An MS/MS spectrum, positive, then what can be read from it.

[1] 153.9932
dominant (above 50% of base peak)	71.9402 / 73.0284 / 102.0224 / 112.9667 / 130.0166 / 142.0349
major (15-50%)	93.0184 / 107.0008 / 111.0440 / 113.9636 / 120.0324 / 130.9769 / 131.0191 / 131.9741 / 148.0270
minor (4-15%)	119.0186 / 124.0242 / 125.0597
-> Not annotated. Elutes at 15 s.

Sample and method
Instrument: Q Exactive
Method: C18 positive ESI Q Exactive Plus
Run type: blank
Study: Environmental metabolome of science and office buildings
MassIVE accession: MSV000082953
